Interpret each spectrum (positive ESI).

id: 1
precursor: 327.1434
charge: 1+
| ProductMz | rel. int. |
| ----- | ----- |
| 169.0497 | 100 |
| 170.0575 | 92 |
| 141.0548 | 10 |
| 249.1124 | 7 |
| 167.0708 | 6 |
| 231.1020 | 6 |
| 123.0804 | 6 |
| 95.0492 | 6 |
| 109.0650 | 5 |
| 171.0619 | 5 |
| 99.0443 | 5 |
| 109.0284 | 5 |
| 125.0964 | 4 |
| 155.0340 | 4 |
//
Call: Likely formula C16H22O7 ([M+H]+, ion C16H23O7+). Retention 3.0 min.
Peak assignments: m/z 249.1124 C14H17O4+ (C2H6O3 lost) | m/z 231.1020 C14H15O3+ (C2H8O4 lost) | m/z 170.0575 C8H10O4+• | m/z 169.0497 C8H9O4+ (C8H14O3 lost) | m/z 167.0708 C9H11O3+ (C7H12O4 lost) | m/z 155.0340 C7H7O4+ (C9H16O3 lost) | m/z 141.0548 C7H9O3+ (C9H14O4 lost) | m/z 125.0964 C8H13O+ | m/z 123.0804 C8H11O+ | m/z 109.0650 C7H9O+ | m/z 109.0284 C6H5O2+ | m/z 99.0443 C5H7O2+ | m/z 95.0492 C6H7O+

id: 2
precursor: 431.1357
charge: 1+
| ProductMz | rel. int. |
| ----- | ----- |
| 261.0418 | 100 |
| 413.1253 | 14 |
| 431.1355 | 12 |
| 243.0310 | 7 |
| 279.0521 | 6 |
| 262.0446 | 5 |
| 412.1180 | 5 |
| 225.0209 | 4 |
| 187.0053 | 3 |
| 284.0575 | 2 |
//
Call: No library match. Candidate ion formulas, none certain: C23H19N4O5+ (score 0.15, explains 91%). Neutral losses: H2O to 413.1253. Retention 3.2 min.

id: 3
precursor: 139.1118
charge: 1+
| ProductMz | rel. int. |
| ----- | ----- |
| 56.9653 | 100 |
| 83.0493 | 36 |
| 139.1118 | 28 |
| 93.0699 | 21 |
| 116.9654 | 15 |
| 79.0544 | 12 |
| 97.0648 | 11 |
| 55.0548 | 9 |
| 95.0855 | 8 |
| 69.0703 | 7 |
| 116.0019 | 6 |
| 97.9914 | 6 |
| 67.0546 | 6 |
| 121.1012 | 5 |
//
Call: The ion is C9H15O+. Much of the strong signal is not assigned to this ion. Retention 3.0 min.

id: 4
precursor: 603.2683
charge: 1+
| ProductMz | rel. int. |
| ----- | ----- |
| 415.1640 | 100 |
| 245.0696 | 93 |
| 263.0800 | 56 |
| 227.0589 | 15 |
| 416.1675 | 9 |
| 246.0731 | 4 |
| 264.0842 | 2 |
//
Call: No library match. Candidate ion formulas, none certain: C32H40N2NaO8+ (score 0.08, explains 100%). Retention 3.2 min.

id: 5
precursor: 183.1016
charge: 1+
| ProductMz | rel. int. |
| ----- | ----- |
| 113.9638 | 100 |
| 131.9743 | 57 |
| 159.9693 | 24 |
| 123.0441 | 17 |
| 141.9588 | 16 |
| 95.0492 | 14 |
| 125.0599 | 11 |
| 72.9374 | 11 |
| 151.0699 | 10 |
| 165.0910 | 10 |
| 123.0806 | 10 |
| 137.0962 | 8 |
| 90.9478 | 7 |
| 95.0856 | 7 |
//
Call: Likely formula C10H14O3 ([M+H]+, ion C10H15O3+). Much of the strong signal is not assigned to this ion. Retention 2.9 min.

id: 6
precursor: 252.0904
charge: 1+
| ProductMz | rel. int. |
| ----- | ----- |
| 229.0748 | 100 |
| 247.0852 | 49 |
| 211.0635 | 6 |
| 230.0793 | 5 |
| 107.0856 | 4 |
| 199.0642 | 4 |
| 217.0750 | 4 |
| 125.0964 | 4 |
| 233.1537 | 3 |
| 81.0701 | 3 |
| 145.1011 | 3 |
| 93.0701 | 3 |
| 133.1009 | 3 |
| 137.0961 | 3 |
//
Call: Reads as metal adduct ion. Retention 3.4 min.

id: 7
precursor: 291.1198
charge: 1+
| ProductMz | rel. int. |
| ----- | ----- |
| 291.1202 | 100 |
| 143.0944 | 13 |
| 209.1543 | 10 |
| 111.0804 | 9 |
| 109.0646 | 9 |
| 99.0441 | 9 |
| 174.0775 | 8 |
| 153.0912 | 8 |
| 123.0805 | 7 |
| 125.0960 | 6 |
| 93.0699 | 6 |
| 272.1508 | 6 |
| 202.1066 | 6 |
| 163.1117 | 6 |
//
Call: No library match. No formula scored well. Low-mass fragments fit 93.0699 C7H9+. Retention 2.8 min.

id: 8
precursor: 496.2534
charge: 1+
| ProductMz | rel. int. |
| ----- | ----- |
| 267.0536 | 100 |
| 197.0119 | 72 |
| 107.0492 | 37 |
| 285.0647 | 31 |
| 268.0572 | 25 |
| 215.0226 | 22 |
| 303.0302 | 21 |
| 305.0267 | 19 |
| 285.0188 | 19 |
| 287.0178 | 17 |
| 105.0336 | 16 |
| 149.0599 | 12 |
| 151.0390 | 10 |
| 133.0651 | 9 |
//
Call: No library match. Candidate ion formulas, none certain: C25H38NO9+ (score 0.30, explains 67%). Retention 3.4 min.

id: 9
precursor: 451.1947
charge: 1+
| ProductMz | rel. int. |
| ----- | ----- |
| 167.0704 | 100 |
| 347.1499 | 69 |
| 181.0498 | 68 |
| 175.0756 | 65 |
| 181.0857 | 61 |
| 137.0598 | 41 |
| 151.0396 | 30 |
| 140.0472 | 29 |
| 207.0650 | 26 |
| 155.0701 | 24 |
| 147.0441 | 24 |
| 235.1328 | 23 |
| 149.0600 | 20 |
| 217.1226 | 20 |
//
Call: Likely formula C23H30O9 ([M+H]+, ion C23H31O9+). Retention 3.0 min.
Peak assignments: m/z 347.1499 C19H23O6+ (C4H8O3 lost) | m/z 235.1328 C14H19O3+ | m/z 217.1226 C14H17O2+ | m/z 207.0650 C11H11O4+ | m/z 181.0857 C10H13O3+ | m/z 181.0498 C9H9O4+ | m/z 175.0756 C11H11O2+ | m/z 167.0704 C9H11O3+ | m/z 155.0701 C8H11O3+ | m/z 151.0396 C8H7O3+ | m/z 149.0600 C9H9O2+ | m/z 147.0441 C9H7O2+ | m/z 140.0472 C7H8O3+• | m/z 137.0598 C8H9O2+

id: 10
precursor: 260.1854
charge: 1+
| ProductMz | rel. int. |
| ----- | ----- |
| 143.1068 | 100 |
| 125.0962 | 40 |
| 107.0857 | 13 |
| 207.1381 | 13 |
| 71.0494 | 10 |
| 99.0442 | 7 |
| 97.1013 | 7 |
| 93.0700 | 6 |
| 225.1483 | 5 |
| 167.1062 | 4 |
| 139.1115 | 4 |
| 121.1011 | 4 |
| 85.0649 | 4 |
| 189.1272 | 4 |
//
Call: Likely formula C13H22O4 ([M+NH4]+, ion C13H26NO4+). Retention 2.9 min.
Peak assignments: m/z 225.1483 C13H21O3+ (H2O + NH3 lost) | m/z 207.1381 C13H19O2+ (2 H2O + NH3 lost) | m/z 167.1062 C10H15O2+ (C3H11NO2 lost) | m/z 143.1068 C8H15O2+ (C5H11NO2 lost) | m/z 139.1115 C9H15O+ (C4H11NO3 lost) | m/z 125.0962 C8H13O+ (C5H13NO3 lost) | m/z 121.1011 C9H13+ (C4H13NO4 lost) | m/z 107.0857 C8H11+ (C5H15NO4 lost) | m/z 99.0442 C5H7O2+ (C8H19NO2 lost) | m/z 97.1013 C7H13+ (C6H13NO4 lost) | m/z 93.0700 C7H9+ (C6H17NO4 lost) | m/z 85.0649 C5H9O+ (C8H17NO3 lost) | m/z 71.0494 C4H7O+ (C9H19NO3 lost)

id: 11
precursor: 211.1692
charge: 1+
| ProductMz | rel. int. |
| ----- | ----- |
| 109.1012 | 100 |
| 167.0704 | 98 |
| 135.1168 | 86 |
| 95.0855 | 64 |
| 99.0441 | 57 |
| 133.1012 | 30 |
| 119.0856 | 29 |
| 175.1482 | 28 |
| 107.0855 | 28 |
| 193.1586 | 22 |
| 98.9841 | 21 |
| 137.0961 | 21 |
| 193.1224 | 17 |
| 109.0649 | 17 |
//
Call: Likely formula C13H22O2 ([M+H]+, ion C13H23O2+). Retention 3.2 min.
Peak assignments: m/z 193.1586 C13H21O+ (H2O lost) | m/z 175.1482 C13H19+ (2 H2O lost) | m/z 137.0961 C9H13O+ (C4H10O lost) | m/z 135.1168 C10H15+ (C3H8O2 lost) | m/z 133.1012 C10H13+ (C3H10O2 lost) | m/z 109.1012 C8H13+ (C5H10O2 lost) | m/z 109.0649 C7H9O+ (C6H14O lost) | m/z 107.0855 C8H11+ (C5H12O2 lost) | m/z 99.0441 C5H7O2+ (C8H16 lost) | m/z 95.0855 C7H11+ (C6H12O2 lost)

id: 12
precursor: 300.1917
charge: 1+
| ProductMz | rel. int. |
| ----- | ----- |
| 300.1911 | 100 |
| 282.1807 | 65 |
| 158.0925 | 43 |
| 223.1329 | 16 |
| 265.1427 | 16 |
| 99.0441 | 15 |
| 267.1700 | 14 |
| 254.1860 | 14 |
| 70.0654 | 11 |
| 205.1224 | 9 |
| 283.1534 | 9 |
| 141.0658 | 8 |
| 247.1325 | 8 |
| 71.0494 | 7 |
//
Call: Likely formula C14H25N3O4 ([M+H]+, ion C14H26N3O4+). Retention 3.4 min.
Peak assignments: m/z 300.1911 C14H26N3O4+ (precursor) | m/z 282.1807 C14H24N3O3+ (H2O lost) | m/z 254.1860 C13H24N3O2+ (CH2O2 lost) | m/z 223.1329 C13H19O3+ (CH7N3O lost) | m/z 205.1224 C13H17O2+ (CH9N3O2 lost) | m/z 158.0925 C6H12N3O2+ (C8H14O2 lost) | m/z 141.0658 C6H9N2O2+ (C8H17NO2 lost) | m/z 99.0441 C5H7O2+ | m/z 71.0494 C4H7O+ | m/z 70.0654 C4H8N+

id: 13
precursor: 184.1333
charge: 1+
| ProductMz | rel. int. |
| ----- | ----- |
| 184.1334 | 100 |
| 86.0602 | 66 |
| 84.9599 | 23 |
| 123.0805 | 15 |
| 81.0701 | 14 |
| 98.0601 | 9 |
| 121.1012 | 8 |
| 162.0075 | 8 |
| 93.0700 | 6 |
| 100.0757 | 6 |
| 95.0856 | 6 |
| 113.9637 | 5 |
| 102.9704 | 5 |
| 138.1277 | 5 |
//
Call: Likely formula C10H17NO2 ([M+H]+, ion C10H18NO2+). Retention 3.1 min.
Peak assignments: m/z 184.1334 C10H18NO2+ (precursor) | m/z 138.1277 C9H16N+ (CH2O2 lost) | m/z 123.0805 C8H11O+ (C2H7NO lost) | m/z 121.1012 C9H13+ (CH5NO2 lost) | m/z 100.0757 C5H10NO+ (C5H8O lost) | m/z 98.0601 C5H8NO+ (C5H10O lost) | m/z 95.0856 C7H11+ (C3H7NO2 lost) | m/z 93.0700 C7H9+ (C3H9NO2 lost) | m/z 86.0602 C4H8NO+ (C6H10O lost) | m/z 81.0701 C6H9+ (C4H9NO2 lost)

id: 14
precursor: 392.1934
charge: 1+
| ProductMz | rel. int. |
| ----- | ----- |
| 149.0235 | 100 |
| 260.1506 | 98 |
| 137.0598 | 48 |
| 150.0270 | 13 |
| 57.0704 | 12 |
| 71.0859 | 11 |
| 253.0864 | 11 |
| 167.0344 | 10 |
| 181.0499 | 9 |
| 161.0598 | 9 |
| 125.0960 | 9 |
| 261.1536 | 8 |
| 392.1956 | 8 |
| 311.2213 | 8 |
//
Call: Likely formula C18H25N5O5 ([M+H]+, ion C18H26N5O5+). Class: Purine nucleosides. A better scan would help confirm this. Retention 3.0 min.
Peak assignments: m/z 392.1956 C18H26N5O5+ (precursor) | m/z 260.1506 C13H18N5O+ (C5H8O4 lost) | m/z 161.0598 C10H9O2+ | m/z 149.0235 C8H5O3+ | m/z 137.0598 C8H9O2+ | m/z 125.0960 C8H13O+ | m/z 71.0859 C5H11+ | m/z 57.0704 C4H9+
Candidates for C18H25N5O5 [M+H]+, with the chance of each: CCCCCC(O)c1cnc2c3ncn(C4OC(CO)C(O)C4O)c3ncn12 (in silico), p=16% | CCCCCC(O)C#Cc1nc(N)c2ncn(C3OC(CO)C(O)C3O)c2n1, p=9% | something else, p=75%

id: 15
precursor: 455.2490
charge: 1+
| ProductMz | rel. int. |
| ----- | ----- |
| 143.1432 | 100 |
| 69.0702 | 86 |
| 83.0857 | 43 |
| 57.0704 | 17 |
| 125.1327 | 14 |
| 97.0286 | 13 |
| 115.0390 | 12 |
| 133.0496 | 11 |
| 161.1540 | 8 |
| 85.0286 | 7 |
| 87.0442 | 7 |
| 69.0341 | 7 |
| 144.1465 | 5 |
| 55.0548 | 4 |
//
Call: Likely formula C20H38O11 ([M+H]+, ion C20H39O11+). Class: Fatty Acyls. Retention 3.2 min.
Peak assignments: m/z 161.1540 C9H21O2+ | m/z 143.1432 C9H19O+ | m/z 133.0496 C5H9O4+ | m/z 125.1327 C9H17+ | m/z 115.0390 C5H7O3+ | m/z 97.0286 C5H5O2+ | m/z 87.0442 C4H7O2+ | m/z 85.0286 C4H5O2+ | m/z 83.0857 C6H11+ | m/z 69.0702 C5H9+ | m/z 69.0341 C4H5O+ | m/z 57.0704 C4H9+ | m/z 55.0548 C4H7+

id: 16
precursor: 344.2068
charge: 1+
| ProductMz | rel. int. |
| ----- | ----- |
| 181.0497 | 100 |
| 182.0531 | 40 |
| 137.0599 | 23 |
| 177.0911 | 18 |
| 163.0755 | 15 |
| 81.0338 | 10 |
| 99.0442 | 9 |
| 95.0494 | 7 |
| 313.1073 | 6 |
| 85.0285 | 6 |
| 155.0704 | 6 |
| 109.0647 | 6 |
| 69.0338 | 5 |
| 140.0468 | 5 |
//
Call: Best ion formula, uncertain: C17H30NO6+. Retention 3.1 min.
Peak assignments: m/z 181.0497 C9H9O4+ (C8H21NO2 lost) | m/z 177.0911 C11H13O2+ (C6H17NO4 lost) | m/z 163.0755 C10H11O2+ (C7H19NO4 lost) | m/z 155.0704 C8H11O3+ (C9H19NO3 lost) | m/z 137.0599 C8H9O2+ | m/z 109.0647 C7H9O+ | m/z 99.0442 C5H7O2+ | m/z 95.0494 C6H7O+ | m/z 85.0285 C4H5O2+ | m/z 81.0338 C5H5O+ | m/z 69.0338 C4H5O+

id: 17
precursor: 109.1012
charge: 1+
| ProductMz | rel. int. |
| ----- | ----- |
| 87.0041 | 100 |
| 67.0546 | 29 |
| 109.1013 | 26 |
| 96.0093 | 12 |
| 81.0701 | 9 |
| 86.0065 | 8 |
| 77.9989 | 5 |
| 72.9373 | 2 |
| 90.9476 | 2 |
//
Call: The ion is C8H13+. A better scan would help confirm this. Much of the strong signal is not assigned to this ion. Retention 2.9 min.

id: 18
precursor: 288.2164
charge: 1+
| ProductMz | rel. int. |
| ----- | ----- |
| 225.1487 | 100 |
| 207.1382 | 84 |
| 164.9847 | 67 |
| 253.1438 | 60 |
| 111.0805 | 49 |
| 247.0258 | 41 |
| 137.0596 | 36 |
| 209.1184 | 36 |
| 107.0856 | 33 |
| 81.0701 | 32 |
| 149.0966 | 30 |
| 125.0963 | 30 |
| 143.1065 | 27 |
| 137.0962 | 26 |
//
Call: Best ion formula, uncertain: C15H30NO4+. A better scan would help confirm this. Retention 3.1 min.
Peak assignments: m/z 225.1487 C13H21O3+ (C2H9NO lost) | m/z 207.1382 C13H19O2+ (C2H11NO2 lost) | m/z 149.0966 C10H13O+ (C5H17NO3 lost) | m/z 143.1065 C8H15O2+ (C7H15NO2 lost) | m/z 137.0962 C9H13O+ (C6H17NO3 lost) | m/z 137.0596 C8H9O2+ (C7H21NO2 lost) | m/z 125.0963 C8H13O+ (C7H17NO3 lost) | m/z 111.0805 C7H11O+ (C8H19NO3 lost) | m/z 107.0856 C8H11+ (C7H19NO4 lost) | m/z 81.0701 C6H9+

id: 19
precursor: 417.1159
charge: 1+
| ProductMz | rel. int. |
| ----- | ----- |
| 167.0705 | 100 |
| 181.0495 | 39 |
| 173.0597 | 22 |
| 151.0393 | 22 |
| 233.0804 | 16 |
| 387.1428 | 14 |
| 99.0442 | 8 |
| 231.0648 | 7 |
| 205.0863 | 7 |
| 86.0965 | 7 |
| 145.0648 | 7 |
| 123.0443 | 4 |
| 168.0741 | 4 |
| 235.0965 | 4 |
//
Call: Likely formula C19H22O9 ([M+Na]+, ion C19H22NaO9+). Retention 3.0 min.
Peak assignments: m/z 233.0804 C13H13O4+ (C6H9NaO5 lost) | m/z 231.0648 C13H11O4+ (C6H11NaO5 lost) | m/z 205.0863 C12H13O3+ | m/z 181.0495 C9H9O4+ | m/z 173.0597 C11H9O2+ | m/z 167.0705 C9H11O3+ | m/z 151.0393 C8H7O3+ | m/z 145.0648 C10H9O+ | m/z 123.0443 C7H7O2+ | m/z 99.0442 C5H7O2+
Candidates for C19H22O9 [M+Na]+, with the chance of each: COc1cc(C(O)C(CO)Oc2c(OC)cc(C(=O)O)cc2OC)ccc1O, p=34% | something else, p=66%

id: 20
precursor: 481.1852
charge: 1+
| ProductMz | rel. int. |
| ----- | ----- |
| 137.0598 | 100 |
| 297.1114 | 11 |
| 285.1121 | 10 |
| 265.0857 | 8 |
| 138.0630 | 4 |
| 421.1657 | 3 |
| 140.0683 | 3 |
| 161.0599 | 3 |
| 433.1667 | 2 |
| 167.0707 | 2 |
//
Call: Best ion formula, uncertain: C27H29O8+. Retention 3.2 min.
Peak assignments: m/z 297.1114 C18H17O4+ (C9H12O4 lost) | m/z 285.1121 C17H17O4+ (C10H12O4 lost) | m/z 265.0857 C17H13O3+ | m/z 137.0598 C8H9O2+

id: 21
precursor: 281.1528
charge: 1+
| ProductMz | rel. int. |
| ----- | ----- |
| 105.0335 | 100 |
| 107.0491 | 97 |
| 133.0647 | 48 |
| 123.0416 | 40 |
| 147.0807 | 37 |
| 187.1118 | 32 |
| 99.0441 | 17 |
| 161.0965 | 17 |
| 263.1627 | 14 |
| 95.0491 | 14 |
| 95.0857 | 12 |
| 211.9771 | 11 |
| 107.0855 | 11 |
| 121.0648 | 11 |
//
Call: Best ion formula, uncertain: C19H21O2+. Retention 3.4 min.
Peak assignments: m/z 187.1118 C13H15O+ (C6H6O lost) | m/z 161.0965 C11H13O+ (C8H8O lost) | m/z 147.0807 C10H11O+ (C9H10O lost) | m/z 133.0647 C9H9O+ (C10H12O lost) | m/z 121.0648 C8H9O+ (C11H12O lost) | m/z 107.0855 C8H11+ (C11H10O2 lost) | m/z 107.0491 C7H7O+ (C12H14O lost) | m/z 105.0335 C7H5O+ (C12H16O lost) | m/z 99.0441 C5H7O2+ (C14H14 lost) | m/z 95.0857 C7H11+ (C12H10O2 lost) | m/z 95.0491 C6H7O+ (C13H14O lost)

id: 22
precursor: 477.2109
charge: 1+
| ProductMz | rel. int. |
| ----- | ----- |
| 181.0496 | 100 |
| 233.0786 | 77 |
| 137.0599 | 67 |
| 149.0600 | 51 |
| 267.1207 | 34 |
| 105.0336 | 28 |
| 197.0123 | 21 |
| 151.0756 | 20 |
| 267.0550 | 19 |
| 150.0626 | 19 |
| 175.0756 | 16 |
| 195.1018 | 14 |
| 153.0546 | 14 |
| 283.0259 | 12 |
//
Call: [M+H]+ of C25H32O9; a weak lead is O=C(CCc1ccc(O)cc1)CC(CCc1ccc(O)cc1)OC1OC(CO)C(O)C(O)C1O or something close to it. Another ion of the same compound would help confirm this. Retention 3.4 min.
Peak assignments: m/z 195.1018 C11H15O3+ | m/z 181.0496 C9H9O4+ | m/z 175.0756 C11H11O2+ | m/z 153.0546 C8H9O3+ | m/z 151.0756 C9H11O2+ | m/z 149.0600 C9H9O2+ | m/z 137.0599 C8H9O2+ | m/z 105.0336 C7H5O+

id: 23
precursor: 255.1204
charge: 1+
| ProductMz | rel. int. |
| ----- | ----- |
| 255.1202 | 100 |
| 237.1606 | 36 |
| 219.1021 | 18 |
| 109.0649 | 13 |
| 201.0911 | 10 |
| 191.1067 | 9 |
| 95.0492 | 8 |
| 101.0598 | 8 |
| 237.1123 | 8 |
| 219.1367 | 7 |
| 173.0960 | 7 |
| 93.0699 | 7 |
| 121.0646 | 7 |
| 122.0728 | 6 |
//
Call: Likely formula C11H20O5 ([M+Na]+, ion C11H20NaO5+). Another ion of the same compound would help confirm this. Retention 3.2 min.
Peak assignments: m/z 255.1202 C11H20NaO5+ (precursor) | m/z 122.0728 C8H10O+• | m/z 121.0646 C8H9O+ (C3H11NaO4 lost) | m/z 109.0649 C7H9O+ (C4H11NaO4 lost) | m/z 101.0598 C5H9O2+ (C6H11NaO3 lost) | m/z 95.0492 C6H7O+ (C5H13NaO4 lost) | m/z 93.0699 C7H9+ (C4H11NaO5 lost)

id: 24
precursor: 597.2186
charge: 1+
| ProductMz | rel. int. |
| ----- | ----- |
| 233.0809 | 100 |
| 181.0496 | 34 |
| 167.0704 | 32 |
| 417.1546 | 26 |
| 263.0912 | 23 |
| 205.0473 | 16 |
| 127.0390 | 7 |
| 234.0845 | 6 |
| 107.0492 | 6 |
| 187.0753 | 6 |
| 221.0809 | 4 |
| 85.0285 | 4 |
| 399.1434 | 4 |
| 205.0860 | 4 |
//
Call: [M+H]+ of C28H36O14; a weak lead is COc1cc(C(=O)C2COC(c3cc(OC)c(OC4OC(CO)C(O)C(O)C4O)c(OC)c3)C2CO)cc(OC)c1O or something close to it. Class: Lignan glycosides. Retention 3.2 min.
Peak assignments: m/z 417.1546 C22H25O8+ (C6H12O6 lost) | m/z 263.0912 C14H15O5+ | m/z 233.0809 C13H13O4+ | m/z 221.0809 C12H13O4+ | m/z 187.0753 C12H11O2+ | m/z 181.0496 C9H9O4+ | m/z 167.0704 C9H11O3+ | m/z 127.0390 C6H7O3+ | m/z 107.0492 C7H7O+ | m/z 85.0285 C4H5O2+

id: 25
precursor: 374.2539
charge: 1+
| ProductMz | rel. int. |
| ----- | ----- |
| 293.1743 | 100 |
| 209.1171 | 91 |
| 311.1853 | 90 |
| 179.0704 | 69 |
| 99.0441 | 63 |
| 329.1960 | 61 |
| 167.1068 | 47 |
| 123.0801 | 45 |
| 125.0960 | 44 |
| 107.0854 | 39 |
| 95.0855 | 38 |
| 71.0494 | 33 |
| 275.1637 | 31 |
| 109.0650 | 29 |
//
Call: Likely formula C19H32O6 ([M+NH4]+, ion C19H36NO6+). Retention 3.3 min.
Peak assignments: m/z 329.1960 C17H29O6+ (C2H7N lost) | m/z 311.1853 C17H27O5+ (C2H9NO lost) | m/z 293.1743 C17H25O4+ (C2H11NO2 lost) | m/z 275.1637 C17H23O3+ (C2H13NO3 lost) | m/z 179.0704 C10H11O3+ (C9H25NO3 lost) | m/z 167.1068 C10H15O2+ | m/z 125.0960 C8H13O+ | m/z 123.0801 C8H11O+ | m/z 109.0650 C7H9O+ | m/z 107.0854 C8H11+ | m/z 99.0441 C5H7O2+ | m/z 95.0855 C7H11+ | m/z 71.0494 C4H7O+

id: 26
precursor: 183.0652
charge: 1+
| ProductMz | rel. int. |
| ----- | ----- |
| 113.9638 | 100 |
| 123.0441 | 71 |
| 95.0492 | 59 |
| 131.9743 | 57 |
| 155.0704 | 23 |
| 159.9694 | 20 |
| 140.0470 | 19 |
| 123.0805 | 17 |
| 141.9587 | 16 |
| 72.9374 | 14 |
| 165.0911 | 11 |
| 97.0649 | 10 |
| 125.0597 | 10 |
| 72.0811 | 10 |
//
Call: Likely formula C9H10O4 ([M+H]+, ion C9H11O4+). Much of the strong signal is not assigned to this ion. Retention 3.3 min.

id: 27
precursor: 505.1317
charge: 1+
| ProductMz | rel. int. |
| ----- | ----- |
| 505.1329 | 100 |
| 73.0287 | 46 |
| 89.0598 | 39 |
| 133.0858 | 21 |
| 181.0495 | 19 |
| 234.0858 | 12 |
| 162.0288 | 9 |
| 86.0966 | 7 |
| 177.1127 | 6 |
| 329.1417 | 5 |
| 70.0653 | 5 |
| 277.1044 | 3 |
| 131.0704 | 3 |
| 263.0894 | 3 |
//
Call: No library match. No formula scored well. Low-mass fragments fit 131.0704 C6H11O3+, 89.0598 C4H9O2+, 86.0966 C5H12N+, 73.0287 C3H5O2+, 70.0653 C4H8N+. Often a marker: 89.0598 (polyethylene glycol unit), 86.0966 (leucine or isoleucine immonium); isomers are possible. Retention 3.1 min.

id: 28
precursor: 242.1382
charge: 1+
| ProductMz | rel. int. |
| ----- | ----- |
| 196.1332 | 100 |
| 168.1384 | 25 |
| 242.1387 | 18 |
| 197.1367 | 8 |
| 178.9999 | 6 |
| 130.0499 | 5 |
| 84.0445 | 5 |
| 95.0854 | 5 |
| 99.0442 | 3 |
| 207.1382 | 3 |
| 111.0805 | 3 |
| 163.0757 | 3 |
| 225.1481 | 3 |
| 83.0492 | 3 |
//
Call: Likely formula C12H19NO4 ([M+H]+, ion C12H20NO4+). Retention 3.4 min.
Peak assignments: m/z 242.1387 C12H20NO4+ (precursor) | m/z 196.1332 C11H18NO2+ (CH2O2 lost) | m/z 168.1384 C10H18NO+ (C2H2O3 lost) | m/z 130.0499 C5H8NO3+ (C7H12O lost) | m/z 95.0854 C7H11+ (C5H9NO4 lost) | m/z 84.0445 C4H6NO+ (C8H14O3 lost)
Candidates for C12H19NO4 [M+H]+, with the chance of each: CCC(C)(C)C(=O)C(=O)N1CCCC1C(=O)O, p=7% | CCCCCCC(=O)N1C(=O)CCC1C(=O)O (in silico), p=4% | something else, p=89%

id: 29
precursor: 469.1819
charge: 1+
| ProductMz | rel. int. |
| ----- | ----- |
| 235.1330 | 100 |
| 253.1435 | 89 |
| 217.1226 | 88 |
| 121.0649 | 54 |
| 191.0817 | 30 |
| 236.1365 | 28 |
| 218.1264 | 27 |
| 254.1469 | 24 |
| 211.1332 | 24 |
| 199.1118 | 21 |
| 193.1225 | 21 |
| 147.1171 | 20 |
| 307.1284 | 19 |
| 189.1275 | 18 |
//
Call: Best ion formula, uncertain: C21H29N2O10+. A better scan would help confirm this. Retention 3.0 min.
Peak assignments: m/z 307.1284 C15H19N2O5+ (C6H10O5 lost) | m/z 253.1435 C14H21O4+ | m/z 235.1330 C14H19O3+ | m/z 217.1226 C14H17O2+ | m/z 211.1332 C12H19O3+ | m/z 199.1118 C14H15O+ | m/z 193.1225 C12H17O2+ | m/z 191.0817 C10H11N2O2+ | m/z 189.1275 C13H17O+ | m/z 147.1171 C11H15+ | m/z 121.0649 C8H9O+

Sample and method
Source: Homo sapiens
Acquired on: Q Exactive
Material: feces
Dose: 1 mg feces
Method: C18 RP-UHPLC Q Exactive positive
Data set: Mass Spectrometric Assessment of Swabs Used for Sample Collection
Keywords: Swab, metabolomics, GNPS, feces
